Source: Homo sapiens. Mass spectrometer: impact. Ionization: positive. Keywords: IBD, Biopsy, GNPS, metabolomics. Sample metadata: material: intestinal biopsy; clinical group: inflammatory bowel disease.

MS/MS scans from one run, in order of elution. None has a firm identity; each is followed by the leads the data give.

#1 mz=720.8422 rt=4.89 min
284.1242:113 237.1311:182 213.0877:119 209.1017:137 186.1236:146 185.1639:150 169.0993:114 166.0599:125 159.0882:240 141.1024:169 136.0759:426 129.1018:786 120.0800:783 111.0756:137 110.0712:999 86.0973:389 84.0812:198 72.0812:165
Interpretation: Low-mass fragments fit 129.1018 C6H13N2O+, 120.0800 C8H10N+, 110.0712 C5H8N3+. Often a marker: 120.0800 (phenylalanine immonium), 110.0712 (histidine immonium); isomers are possible. Formula: undetermined. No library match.

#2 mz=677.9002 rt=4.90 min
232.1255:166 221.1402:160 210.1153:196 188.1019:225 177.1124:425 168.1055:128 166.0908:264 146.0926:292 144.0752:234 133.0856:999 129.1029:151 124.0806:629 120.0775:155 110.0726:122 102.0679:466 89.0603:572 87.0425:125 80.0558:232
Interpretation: Low-mass fragments fit 133.0856 C6H13O3+. Often a marker: 133.0856 (polyethylene glycol unit); isomers are possible. Formula: undetermined. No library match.

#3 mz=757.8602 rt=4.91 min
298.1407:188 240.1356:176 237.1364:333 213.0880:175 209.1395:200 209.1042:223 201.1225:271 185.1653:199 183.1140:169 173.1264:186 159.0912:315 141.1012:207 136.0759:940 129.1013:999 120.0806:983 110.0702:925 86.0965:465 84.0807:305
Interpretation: Low-mass fragments fit 136.0759 C8H10NO+, 120.0806 C8H10N+, 86.0965 C5H12N+. Often a marker: 136.0759 (tyrosine immonium), 120.0806 (phenylalanine immonium), 86.0965 (leucine or isoleucine immonium); isomers are possible. Formula: undetermined. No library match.

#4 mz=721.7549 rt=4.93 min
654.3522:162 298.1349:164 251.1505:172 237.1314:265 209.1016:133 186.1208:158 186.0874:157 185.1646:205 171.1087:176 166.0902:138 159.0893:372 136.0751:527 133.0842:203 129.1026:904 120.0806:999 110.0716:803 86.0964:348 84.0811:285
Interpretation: Low-mass fragments fit 129.1026 C6H13N2O+, 120.0806 C8H10N+, 86.0964 C5H12N+. Often a marker: 120.0806 (phenylalanine immonium), 86.0964 (leucine or isoleucine immonium); isomers are possible. Formula: undetermined. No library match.

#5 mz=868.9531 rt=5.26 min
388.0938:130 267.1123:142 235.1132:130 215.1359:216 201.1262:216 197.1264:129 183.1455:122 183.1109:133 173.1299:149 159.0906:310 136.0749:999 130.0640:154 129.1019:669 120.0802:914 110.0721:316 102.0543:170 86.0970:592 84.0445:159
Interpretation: Low-mass fragments fit 129.1019 C6H13N2O+, 120.0802 C8H10N+, 102.0543 C4H8NO2+. Often a marker: 120.0802 (phenylalanine immonium); isomers are possible. Formula: undetermined. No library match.

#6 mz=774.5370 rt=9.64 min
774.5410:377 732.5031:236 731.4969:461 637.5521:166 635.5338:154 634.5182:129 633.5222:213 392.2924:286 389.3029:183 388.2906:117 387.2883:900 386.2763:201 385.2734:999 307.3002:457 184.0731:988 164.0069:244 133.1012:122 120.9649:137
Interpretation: Best ion formula, uncertain: C43H78NNaO7P+. This ion alone may not settle the call.
